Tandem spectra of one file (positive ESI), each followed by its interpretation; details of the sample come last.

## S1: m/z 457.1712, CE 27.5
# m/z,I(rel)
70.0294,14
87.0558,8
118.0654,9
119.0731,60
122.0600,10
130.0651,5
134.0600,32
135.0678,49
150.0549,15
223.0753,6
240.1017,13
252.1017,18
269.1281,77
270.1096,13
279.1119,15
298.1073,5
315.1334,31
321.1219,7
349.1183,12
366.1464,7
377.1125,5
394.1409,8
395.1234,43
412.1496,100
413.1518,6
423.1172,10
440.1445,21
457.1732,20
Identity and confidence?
Tentatively NC(=O)CC1NC(=O)C(N)Cc2ccc(O)c(c2)Oc2ccc(cc2)CC(C(=O)O)NC1=O or a related isomer (C22H24N4O7, [M+H]+). Class: Carboxylic acids and derivatives. (p = 0.52).
Ranked candidates for C22H24N4O7 [M+H]+: NC(=O)CC1NC(=O)C(N)Cc2ccc(O)c(c2)Oc2ccc(cc2)CC(C(=O)O)NC1=O: 0.31 | NC(=O)CC1NC(=O)C(N)Cc2ccc(O)c(c2)Oc2cccc(c2)CC(C(=O)O)NC1=O: 0.16 | other: 0.53
Peak assignments: 70.0294 C3H4NO+ | 87.0558 C3H7N2O+ | 118.0654 C8H8N+ | 119.0731 C8H9N+• | 122.0600 C7H8NO+ | 130.0651 C9H8N+ | 134.0600 C8H8NO+ | 135.0678 C8H9NO+• | 150.0549 C8H8NO2+ | 223.0753 C15H11O2+ | 240.1017 C15H14NO2+ | 252.1017 C16H14NO2+ | 269.1281 C16H17N2O2+ | 270.1096 C13H18O6+• | 298.1073 C17H16NO4+ | 315.1334 C17H19N2O4+ | 349.1183 C20H17N2O4+ | 377.1125 C21H17N2O5+ (loss of CH8N2O2) | 394.1409 C21H20N3O5+ (loss of CH5NO2) | 395.1234 C21H19N2O6+ (loss of CH6N2O) | 412.1496 C21H22N3O6+ (loss of CH3NO) | 440.1445 C22H22N3O7+ (loss of NH3) | 457.1732 C22H25N4O7+ (precursor)

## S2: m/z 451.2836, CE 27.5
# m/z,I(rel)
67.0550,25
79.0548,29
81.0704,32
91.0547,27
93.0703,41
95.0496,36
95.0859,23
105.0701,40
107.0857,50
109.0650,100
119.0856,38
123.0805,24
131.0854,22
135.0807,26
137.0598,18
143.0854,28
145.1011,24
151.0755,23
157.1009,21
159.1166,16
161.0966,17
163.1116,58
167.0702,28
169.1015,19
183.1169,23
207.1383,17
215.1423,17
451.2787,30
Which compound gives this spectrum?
Ion formula probably C29H39O4+. (p = 0.70).
Peak assignments: 67.0550 C5H7+ | 79.0548 C6H7+ | 81.0704 C6H9+ | 91.0547 C7H7+ | 93.0703 C7H9+ | 95.0496 C6H7O+ | 95.0859 C7H11+ | 105.0701 C8H9+ | 107.0857 C8H11+ | 109.0650 C7H9O+ | 119.0856 C9H11+ | 123.0805 C8H11O+ | 131.0854 C10H11+ | 135.0807 C9H11O+ | 137.0598 C8H9O2+ | 143.0854 C11H11+ | 145.1011 C11H13+ | 151.0755 C9H11O2+ | 157.1009 C12H13+ | 159.1166 C12H15+ | 161.0966 C11H13O+ | 163.1116 C11H15O+ | 167.0702 C9H11O3+ | 169.1015 C13H13+ | 183.1169 C14H15+ | 207.1383 C13H19O2+ | 215.1423 C15H19O+

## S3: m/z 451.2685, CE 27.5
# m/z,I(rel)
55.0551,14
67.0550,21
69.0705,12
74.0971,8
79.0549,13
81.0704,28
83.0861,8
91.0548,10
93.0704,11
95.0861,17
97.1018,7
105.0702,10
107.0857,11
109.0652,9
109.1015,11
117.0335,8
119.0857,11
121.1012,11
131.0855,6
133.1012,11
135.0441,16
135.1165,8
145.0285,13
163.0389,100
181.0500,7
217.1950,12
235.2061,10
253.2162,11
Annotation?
Ion formula probably C25H39O7+. (p = 0.89).
Peak assignments: 55.0551 C4H7+ | 67.0550 C5H7+ | 69.0705 C5H9+ | 79.0549 C6H7+ | 81.0704 C6H9+ | 83.0861 C6H11+ | 91.0548 C7H7+ | 93.0704 C7H9+ | 95.0861 C7H11+ | 97.1018 C7H13+ | 105.0702 C8H9+ | 107.0857 C8H11+ | 109.0652 C7H9O+ | 109.1015 C8H13+ | 117.0335 C8H5O+ | 119.0857 C9H11+ | 121.1012 C9H13+ | 131.0855 C10H11+ | 133.1012 C10H13+ | 135.0441 C8H7O2+ | 135.1165 C10H15+ | 145.0285 C9H5O2+ | 163.0389 C9H7O3+ | 181.0500 C9H9O4+ | 217.1950 C16H25+ | 235.2061 C16H27O+ | 253.2162 C16H29O2+

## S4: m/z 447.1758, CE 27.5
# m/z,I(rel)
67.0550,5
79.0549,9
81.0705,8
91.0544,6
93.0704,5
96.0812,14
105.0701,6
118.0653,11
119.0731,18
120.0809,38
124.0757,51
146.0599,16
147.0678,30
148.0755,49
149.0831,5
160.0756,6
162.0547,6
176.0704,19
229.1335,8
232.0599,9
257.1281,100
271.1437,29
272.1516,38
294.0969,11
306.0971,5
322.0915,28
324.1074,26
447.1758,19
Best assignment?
Mass differences fit C6H8O6 to 271.1437. Formula candidates: C22H27N2O8+, score 0.84. Top candidate: [M+H]+ of C22H26N2O8. Under C22H27N2O8+: assigned ions: 324.1074 C15H18NO7+, 322.0915 C15H16NO7+, 306.0971 C15H16NO6+, 294.0969 C14H16NO6+, 271.1437 C16H19N2O2+, 257.1281 C15H17N2O2+, 232.0599 C12H10NO4+, 229.1335 C14H17N2O+, 176.0704 C10H10NO2+, 162.0547 C9H8NO2+, 160.0756 C10H10NO+, 148.0755 C9H10NO+, 146.0599 C9H8NO+, 124.0757 C7H10NO+, 120.0809 C8H10N+, 118.0653 C8H8N+, 105.0701 C8H9+, 96.0812 C6H10N+, 93.0704 C7H9+, 91.0544 C7H7+, 81.0705 C6H9+, 79.0549 C6H7+, 67.0550 C5H7+.

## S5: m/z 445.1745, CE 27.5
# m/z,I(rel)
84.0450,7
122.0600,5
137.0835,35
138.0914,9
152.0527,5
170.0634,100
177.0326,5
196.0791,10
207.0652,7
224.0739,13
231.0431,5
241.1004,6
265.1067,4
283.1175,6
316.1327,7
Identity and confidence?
Likely formula C18H28N4O7S ([M+H]+, ion C18H29N4O7S+). (p = 0.77).
Ranked candidates for C18H28N4O7S [M+H]+: NC(CCC(=O)NC(CSC1CCN2CC=C(CO)C12)C(=O)NCC(=O)O)C(=O)O: 0.20 | other: 0.80
Peak assignments: 84.0450 C4H6NO+ | 122.0600 C7H8NO+ | 137.0835 C8H11NO+• | 138.0914 C8H12NO+ | 152.0527 C8H10NS+ | 170.0634 C8H12NOS+ | 196.0791 C10H14NOS+ | 207.0652 C11H11O4+ | 224.0739 C11H14NO2S+ | 231.0431 C8H11N2O4S+ | 241.1004 C11H17N2O2S+ | 265.1067 C14H17O5+ | 283.1175 C14H19O6+ | 316.1327 C13H22N3O4S+

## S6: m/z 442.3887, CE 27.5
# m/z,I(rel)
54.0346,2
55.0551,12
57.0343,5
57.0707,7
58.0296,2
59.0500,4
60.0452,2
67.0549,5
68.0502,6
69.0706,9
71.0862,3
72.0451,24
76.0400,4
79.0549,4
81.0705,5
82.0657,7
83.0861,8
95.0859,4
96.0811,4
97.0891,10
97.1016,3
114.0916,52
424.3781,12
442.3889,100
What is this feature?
Likely formula C26H51NO4 ([M+H]+, ion C26H52NO4+). (p = 0.82).
Peak assignments: 54.0346 C3H4N+ | 55.0551 C4H7+ | 57.0343 C3H5O+ | 57.0707 C4H9+ | 58.0296 C2H4NO+ | 59.0500 C3H7O+ | 60.0452 C2H6NO+ | 67.0549 C5H7+ | 68.0502 C4H6N+ | 69.0706 C5H9+ | 71.0862 C5H11+ | 72.0451 C3H6NO+ | 76.0400 C2H6NO2+ | 79.0549 C6H7+ | 81.0705 C6H9+ | 82.0657 C5H8N+ | 83.0861 C6H11+ | 95.0859 C7H11+ | 96.0811 C6H10N+ | 97.1016 C7H13+ | 114.0916 C6H12NO+ | 424.3781 C26H50NO3+ (loss of H2O) | 442.3889 C26H52NO4+ (precursor)

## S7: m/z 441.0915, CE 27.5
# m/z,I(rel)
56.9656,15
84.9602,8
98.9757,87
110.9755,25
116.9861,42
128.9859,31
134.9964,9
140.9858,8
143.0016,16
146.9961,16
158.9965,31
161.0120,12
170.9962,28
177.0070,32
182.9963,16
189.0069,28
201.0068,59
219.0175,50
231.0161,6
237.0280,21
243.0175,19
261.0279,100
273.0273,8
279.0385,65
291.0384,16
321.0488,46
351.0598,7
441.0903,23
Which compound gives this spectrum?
Likely metal adduct ion. (p = 0.61).

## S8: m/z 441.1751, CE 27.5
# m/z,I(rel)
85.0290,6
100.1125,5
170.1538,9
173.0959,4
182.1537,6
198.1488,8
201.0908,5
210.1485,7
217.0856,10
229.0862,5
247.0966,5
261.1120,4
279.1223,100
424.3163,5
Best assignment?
Likely formula C21H28O10 ([M+H]+, ion C21H29O10+). (p = 0.77).
Peak assignments: 85.0290 C4H5O2+ | 173.0959 C12H13O+ | 201.0908 C13H13O2+ | 217.0856 C13H13O3+ | 229.0862 C14H13O3+ | 247.0966 C14H15O4+ | 261.1120 C15H17O4+ | 279.1223 C15H19O5+

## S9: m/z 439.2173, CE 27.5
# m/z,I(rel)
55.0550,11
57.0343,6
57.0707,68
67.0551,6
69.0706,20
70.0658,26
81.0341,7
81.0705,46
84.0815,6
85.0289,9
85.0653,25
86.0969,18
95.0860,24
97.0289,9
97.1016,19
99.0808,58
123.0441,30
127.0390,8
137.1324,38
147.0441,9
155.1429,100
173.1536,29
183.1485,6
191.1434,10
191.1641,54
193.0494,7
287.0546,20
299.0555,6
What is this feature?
By mass alone: 173.1536 C10H21O2+, 155.1429 C10H19O+, 137.1324 C10H17+, 127.0390 C6H7O3+, 123.0441 C7H7O2+, 99.0808 C6H11O+, 97.1016 C7H13+, 97.0289 C5H5O2+, 95.0860 C7H11+, 86.0969 C5H12N+, 85.0653 C5H9O+, 85.0289 C4H5O2+. Commonly read as 86.0969 (leucine or isoleucine immonium), though other structures fit.

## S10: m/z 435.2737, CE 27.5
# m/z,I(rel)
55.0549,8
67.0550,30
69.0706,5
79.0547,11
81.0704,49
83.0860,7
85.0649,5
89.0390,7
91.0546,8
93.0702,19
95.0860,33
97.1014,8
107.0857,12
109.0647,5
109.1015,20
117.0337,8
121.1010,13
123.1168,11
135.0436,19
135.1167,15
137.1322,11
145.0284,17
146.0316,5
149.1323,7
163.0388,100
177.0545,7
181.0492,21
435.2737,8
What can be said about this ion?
Ion formula probably C25H39O6+. (p = 0.77).
Peak assignments: 55.0549 C4H7+ | 67.0550 C5H7+ | 69.0706 C5H9+ | 79.0547 C6H7+ | 81.0704 C6H9+ | 83.0860 C6H11+ | 85.0649 C5H9O+ | 89.0390 C7H5+ | 91.0546 C7H7+ | 93.0702 C7H9+ | 95.0860 C7H11+ | 97.1014 C7H13+ | 107.0857 C8H11+ | 109.0647 C7H9O+ | 109.1015 C8H13+ | 117.0337 C8H5O+ | 121.1010 C9H13+ | 123.1168 C9H15+ | 135.0436 C8H7O2+ | 135.1167 C10H15+ | 137.1322 C10H17+ | 145.0284 C9H5O2+ | 149.1323 C11H17+ | 163.0388 C9H7O3+ | 177.0545 C10H9O3+ | 181.0492 C9H9O4+ | 435.2737 C25H39O6+ (precursor)

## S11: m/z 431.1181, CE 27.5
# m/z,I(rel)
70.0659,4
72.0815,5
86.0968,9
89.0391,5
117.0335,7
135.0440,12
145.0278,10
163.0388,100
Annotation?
Likely formula C18H22O12 ([M+H]+, ion C18H23O12+). (p = 0.77).
Peak assignments: 89.0391 C7H5+ | 117.0335 C8H5O+ | 135.0440 C8H7O2+ | 145.0278 C9H5O2+ | 163.0388 C9H7O3+

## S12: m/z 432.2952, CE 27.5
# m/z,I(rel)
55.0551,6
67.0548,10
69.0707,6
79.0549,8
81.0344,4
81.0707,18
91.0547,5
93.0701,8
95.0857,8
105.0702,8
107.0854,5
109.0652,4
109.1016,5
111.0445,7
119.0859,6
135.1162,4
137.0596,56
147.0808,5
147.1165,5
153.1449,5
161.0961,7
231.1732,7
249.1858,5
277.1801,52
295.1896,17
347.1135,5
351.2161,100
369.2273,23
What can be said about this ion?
By mass alone: 119.0859 C9H11+, 111.0445 C6H7O2+, 109.1016 C8H13+, 107.0854 C8H11+, 105.0702 C8H9+, 95.0857 C7H11+, 93.0701 C7H9+. Formula candidates: C22H42NO7+, score 0.38.

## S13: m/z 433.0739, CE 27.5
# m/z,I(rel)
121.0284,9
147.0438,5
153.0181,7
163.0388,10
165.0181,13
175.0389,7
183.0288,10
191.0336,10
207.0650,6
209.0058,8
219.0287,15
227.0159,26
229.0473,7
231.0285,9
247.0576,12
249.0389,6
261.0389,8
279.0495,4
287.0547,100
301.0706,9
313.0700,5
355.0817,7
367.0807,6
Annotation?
Formula candidates: C18H18NaO11+, score 0.58. Top candidate: [M+Na]+ of C18H18O11. Under C18H18NaO11+: main product ions: 313.0700 C17H13O6+, 301.0706 C16H13O6+, 287.0547 C15H11O6+, 279.0495 C13H11O7+, 261.0389 C13H9O6+, 249.0389 C12H9O6+, 247.0576 C11H12NaO5+, 231.0285 C12H7O5+, 229.0473 C11H10NaO4+, 227.0159 C7H8NaO7+, 219.0287 C11H7O5+, 209.0058 C7H6NaO6+, 207.0650 C11H11O4+, 191.0336 C10H7O4+, 183.0288 C8H7O5+, 175.0389 C10H7O3+, 165.0181 C8H5O4+, 163.0388 C9H7O3+, 153.0181 C7H5O4+, 147.0438 C9H7O2+, 121.0284 C7H5O2+.

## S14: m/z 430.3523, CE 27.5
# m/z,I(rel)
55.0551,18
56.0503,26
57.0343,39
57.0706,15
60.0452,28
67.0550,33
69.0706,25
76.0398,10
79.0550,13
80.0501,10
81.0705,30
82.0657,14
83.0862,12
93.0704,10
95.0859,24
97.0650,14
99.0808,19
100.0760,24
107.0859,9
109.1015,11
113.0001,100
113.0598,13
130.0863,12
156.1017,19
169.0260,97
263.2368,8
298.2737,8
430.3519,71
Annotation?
By mass alone: 156.1017 C8H14NO2+, 130.0863 C6H12NO2+, 113.0598 C6H9O2+, 109.1015 C8H13+, 107.0859 C8H11+, 100.0760 C5H10NO+, 99.0808 C6H11O+, 97.0650 C6H9O+, 95.0859 C7H11+, 93.0704 C7H9+, 76.0398 C2H6NO2+.

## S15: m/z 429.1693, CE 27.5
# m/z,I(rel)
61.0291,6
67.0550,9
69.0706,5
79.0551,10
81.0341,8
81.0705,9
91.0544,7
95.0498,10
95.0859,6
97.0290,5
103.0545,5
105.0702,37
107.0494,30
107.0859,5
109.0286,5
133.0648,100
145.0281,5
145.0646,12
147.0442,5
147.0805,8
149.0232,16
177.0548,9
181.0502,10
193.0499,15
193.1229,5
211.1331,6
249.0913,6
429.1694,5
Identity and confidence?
Formula candidates: C27H25O5+, score 0.64. Under C27H25O5+: fragment formulas: 249.0913 C17H13O2+, 193.1229 C12H17O2+, 193.0499 C10H9O4+, 181.0502 C9H9O4+, 177.0548 C10H9O3+, 149.0232 C8H5O3+, 147.0805 C10H11O+, 147.0442 C9H7O2+, 145.0646 C10H9O+, 145.0281 C9H5O2+, 133.0648 C9H9O+, 109.0286 C6H5O2+, 107.0859 C8H11+, 107.0494 C7H7O+, 105.0702 C8H9+, 103.0545 C8H7+, 97.0290 C5H5O2+, 95.0859 C7H11+, 95.0498 C6H7O+, 91.0544 C7H7+, 81.0705 C6H9+, 81.0341 C5H5O+, 79.0551 C6H7+, 69.0706 C5H9+, 67.0550 C5H7+, 61.0291 C2H5O2+.

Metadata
Organism listed for the study: Cyperus rotundus
Acquired on: Q Exactive
Study: Reference metabolome of Cyperus rotundus, several tissues, redundant spectra removed
